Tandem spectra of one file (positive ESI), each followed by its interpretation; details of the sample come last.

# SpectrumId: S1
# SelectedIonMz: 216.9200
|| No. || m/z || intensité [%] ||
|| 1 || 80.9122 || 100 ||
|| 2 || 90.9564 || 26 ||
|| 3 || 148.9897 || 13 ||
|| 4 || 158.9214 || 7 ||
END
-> Reads as inorganic or metal-containing ion. This scan alone may not settle the call. Estimated probability 0.78. tR 1.8 min.

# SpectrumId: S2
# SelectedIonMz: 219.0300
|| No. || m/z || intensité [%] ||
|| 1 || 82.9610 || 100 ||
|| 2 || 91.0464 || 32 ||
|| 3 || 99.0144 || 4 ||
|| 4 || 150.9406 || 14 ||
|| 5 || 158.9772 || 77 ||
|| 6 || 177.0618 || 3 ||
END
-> Reads as inorganic or metal-containing ion. Estimated probability 0.65. tR 1.8 min.

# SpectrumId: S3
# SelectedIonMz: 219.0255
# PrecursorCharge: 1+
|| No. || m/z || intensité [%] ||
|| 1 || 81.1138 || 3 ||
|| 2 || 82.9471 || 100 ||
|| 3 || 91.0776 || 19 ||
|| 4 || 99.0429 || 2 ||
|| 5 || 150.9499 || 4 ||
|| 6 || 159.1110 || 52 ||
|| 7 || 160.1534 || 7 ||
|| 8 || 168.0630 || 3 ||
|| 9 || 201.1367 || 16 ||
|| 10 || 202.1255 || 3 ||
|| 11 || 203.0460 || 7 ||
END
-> Reads as inorganic or metal-containing ion. This scan alone may not settle the call. Estimated probability 0.75. tR 1.9 min.

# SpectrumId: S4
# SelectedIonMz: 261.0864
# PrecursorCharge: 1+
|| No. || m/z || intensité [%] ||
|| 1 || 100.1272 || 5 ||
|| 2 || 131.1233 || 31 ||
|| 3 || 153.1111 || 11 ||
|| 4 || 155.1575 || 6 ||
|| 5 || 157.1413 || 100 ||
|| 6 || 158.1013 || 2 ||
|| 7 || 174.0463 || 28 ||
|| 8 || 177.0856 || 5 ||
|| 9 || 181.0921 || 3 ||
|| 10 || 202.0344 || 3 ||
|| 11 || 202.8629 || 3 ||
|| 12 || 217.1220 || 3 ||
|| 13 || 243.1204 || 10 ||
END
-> Composition C8H18N2NaO4S+; not identified further. This scan alone may not settle the call. Much of the strong signal is not assigned to this ion. tR 1.8 min.

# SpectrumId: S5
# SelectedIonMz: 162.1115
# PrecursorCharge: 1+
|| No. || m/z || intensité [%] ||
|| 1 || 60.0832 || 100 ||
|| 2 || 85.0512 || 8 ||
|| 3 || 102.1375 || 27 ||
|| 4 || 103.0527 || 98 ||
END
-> Ion formula probably C7H16NO3+. This scan alone may not settle the call. Much of the strong signal is not assigned to this ion. tR 1.9 min.

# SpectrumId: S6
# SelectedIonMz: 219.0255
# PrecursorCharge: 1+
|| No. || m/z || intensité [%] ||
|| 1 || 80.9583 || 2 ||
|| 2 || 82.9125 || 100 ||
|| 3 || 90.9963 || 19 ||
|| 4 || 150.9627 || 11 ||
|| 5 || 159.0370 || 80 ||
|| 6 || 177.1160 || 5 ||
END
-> Reads as inorganic or metal-containing ion. This scan alone may not settle the call. Estimated probability 0.77. tR 1.8 min.

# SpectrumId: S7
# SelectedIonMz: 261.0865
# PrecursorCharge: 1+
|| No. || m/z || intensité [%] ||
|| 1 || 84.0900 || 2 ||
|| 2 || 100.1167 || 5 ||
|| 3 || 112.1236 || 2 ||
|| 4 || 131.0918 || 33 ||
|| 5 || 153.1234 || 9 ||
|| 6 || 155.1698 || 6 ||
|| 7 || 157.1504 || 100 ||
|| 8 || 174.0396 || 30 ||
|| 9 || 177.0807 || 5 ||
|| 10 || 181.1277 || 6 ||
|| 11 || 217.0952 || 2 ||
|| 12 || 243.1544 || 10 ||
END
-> Composition C8H18N2NaO4S+; not identified further. This scan alone may not settle the call. Much of the strong signal is not assigned to this ion. tR 1.9 min.

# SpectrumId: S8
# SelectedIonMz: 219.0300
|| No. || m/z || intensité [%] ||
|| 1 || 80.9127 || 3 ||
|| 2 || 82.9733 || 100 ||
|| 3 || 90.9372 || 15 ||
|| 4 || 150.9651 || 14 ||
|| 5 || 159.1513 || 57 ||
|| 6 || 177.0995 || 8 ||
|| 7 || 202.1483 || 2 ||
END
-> Reads as inorganic or metal-containing ion. This scan alone may not settle the call. Estimated probability 0.78. tR 1.8 min.

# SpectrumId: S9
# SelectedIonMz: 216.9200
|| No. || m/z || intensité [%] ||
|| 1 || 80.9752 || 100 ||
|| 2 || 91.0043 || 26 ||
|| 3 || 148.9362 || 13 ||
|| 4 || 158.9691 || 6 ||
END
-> Reads as inorganic or metal-containing ion. Estimated probability 0.80. tR 1.8 min.

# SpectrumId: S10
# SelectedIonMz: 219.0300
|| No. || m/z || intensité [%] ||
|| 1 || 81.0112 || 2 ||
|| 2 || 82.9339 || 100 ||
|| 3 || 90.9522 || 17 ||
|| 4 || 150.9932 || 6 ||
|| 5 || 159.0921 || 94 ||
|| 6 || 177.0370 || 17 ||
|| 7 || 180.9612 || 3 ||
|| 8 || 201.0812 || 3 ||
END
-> Reads as inorganic or metal-containing ion. This scan alone may not settle the call. Estimated probability 0.78. tR 1.9 min.

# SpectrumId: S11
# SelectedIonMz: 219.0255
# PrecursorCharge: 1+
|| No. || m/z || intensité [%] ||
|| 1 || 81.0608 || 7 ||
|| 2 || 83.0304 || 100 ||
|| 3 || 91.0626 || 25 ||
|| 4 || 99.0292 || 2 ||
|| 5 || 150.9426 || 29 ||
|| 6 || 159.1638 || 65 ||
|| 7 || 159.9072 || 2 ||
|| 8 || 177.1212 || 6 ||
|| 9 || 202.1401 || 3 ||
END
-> Reads as inorganic or metal-containing ion. This scan alone may not settle the call. Estimated probability 0.76. tR 1.9 min.

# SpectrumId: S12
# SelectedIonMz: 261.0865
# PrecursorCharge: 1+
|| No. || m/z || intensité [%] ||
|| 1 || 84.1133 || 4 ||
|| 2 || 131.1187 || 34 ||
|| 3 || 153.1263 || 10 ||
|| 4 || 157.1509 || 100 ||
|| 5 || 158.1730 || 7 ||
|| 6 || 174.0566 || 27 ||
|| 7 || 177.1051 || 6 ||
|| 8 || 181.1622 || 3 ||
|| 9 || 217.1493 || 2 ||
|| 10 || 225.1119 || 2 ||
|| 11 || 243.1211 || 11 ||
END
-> Composition C8H18N2NaO4S+; not identified further. This scan alone may not settle the call. Much of the strong signal is not assigned to this ion. tR 1.9 min.

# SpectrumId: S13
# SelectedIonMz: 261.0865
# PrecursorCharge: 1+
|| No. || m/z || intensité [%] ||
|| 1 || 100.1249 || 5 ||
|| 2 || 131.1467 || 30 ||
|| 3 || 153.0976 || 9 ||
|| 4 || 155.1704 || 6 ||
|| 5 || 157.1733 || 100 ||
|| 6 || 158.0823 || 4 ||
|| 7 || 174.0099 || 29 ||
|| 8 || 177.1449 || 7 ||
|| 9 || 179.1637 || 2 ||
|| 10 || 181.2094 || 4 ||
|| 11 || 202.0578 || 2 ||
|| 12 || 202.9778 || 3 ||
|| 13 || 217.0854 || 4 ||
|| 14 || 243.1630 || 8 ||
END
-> Composition C8H18N2NaO4S+; not identified further. This scan alone may not settle the call. Much of the strong signal is not assigned to this ion. tR 1.8 min.

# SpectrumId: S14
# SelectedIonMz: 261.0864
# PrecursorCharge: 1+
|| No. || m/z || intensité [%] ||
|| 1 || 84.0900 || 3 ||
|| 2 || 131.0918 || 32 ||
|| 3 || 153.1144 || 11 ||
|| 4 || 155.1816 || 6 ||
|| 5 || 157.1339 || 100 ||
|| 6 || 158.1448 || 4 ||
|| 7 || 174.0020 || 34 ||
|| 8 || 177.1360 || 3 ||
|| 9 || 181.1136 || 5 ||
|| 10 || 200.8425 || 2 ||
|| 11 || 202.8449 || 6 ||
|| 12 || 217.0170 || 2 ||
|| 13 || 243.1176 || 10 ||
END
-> Likely 4-(2-Hydroxyethyl)-1-piperazineethanesulfonic acid, O=S(=O)(O)CCN1CCN(CCO)CC1 (C8H18N2O4S, [M+Na]+). This scan alone may not settle the call. Estimated probability 0.88. tR 1.8 min.
Annotated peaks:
- 157.1339 = C8H17N2O+
Candidates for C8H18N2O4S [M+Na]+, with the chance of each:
- 4-(2-Hydroxyethyl)-1-piperazineethanesulfonic acid, O=S(=O)(O)CCN1CCN(CCO)CC1 (0.88)
- not listed (0.12)

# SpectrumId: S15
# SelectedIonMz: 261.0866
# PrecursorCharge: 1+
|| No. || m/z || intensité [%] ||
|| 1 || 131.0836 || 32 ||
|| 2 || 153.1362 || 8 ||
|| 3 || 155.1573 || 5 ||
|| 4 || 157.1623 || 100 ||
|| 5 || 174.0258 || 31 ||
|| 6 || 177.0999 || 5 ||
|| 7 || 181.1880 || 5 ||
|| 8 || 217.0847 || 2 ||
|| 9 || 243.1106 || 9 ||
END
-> Composition C8H18N2NaO4S+; not identified further. This scan alone may not settle the call. Much of the strong signal is not assigned to this ion. tR 1.9 min.

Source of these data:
Species: Homo sapiens
Mass spectrometer: LTQ Orbitrap Velos (Thermo Scientific)
Study design: Untargeted metabolomics of maternal plasma to study metabolic changes across the three trimesters of pregnancy. Runs are individual plasma samples and pooled QC injections acquired in two batches in positive mode.
Material: maternal plasma
Project: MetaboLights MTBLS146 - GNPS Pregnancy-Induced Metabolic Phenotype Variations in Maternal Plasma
Keywords: Homo sapiens
